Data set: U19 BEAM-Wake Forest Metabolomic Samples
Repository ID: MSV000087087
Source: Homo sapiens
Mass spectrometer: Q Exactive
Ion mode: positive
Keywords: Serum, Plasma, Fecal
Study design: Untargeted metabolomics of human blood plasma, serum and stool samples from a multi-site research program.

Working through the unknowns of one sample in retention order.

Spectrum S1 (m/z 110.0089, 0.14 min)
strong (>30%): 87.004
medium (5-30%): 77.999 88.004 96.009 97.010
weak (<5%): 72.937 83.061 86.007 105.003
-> Likely magnesium adduct ion: MgC3H4NO2+.

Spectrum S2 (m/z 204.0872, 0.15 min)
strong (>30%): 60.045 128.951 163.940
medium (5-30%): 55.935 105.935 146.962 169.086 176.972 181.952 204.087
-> Composition C8H14NO5+; not identified further. A better scan would help confirm this. Much of the strong signal is not assigned to this ion.

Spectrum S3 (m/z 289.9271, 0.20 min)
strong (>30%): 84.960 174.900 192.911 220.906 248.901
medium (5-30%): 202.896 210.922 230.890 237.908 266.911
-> Reads as inorganic or metal-containing ion.

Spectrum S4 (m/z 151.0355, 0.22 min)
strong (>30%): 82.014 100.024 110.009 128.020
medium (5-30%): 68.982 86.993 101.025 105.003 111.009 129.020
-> Likely magnesium adduct ion: MgC5H7N2O2+.

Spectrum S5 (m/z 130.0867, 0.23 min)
strong (>30%): 83.061 84.045 [C4H6NO+ (loss of C2H6O)] 84.081 [C5H10N+ (loss of CH2O2)] 130.087 [precursor]
medium (5-30%): 56.965 88.953 90.055 [C3H8NO2+ (loss of C3H4)] 98.975 102.022 107.001
-> C6H12NO2+; most likely C6H11NO2 as [M+H]+. No structure assigned. A better scan would help confirm this.
Chance of each structure for C6H11NO2 [M+H]+: 2-iminohexanoic acid, CCCCC(=N)C(=O)O (7%) | 2-imino-3-methylpentanoic acid, CCC(C)C(=N)C(=O)O (6%) | none of these (87%)

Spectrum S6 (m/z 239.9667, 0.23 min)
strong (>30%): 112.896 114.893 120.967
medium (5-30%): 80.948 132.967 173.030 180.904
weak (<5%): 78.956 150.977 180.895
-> Reads as inorganic or metal-containing ion.

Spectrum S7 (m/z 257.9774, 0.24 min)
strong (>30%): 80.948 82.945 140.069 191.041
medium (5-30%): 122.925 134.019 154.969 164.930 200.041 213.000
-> Reads as inorganic or metal-containing ion. A better scan would help confirm this.

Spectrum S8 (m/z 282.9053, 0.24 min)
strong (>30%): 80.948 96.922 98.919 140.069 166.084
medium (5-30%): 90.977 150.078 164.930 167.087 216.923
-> Reads as inorganic or metal-containing ion. A better scan would help confirm this.
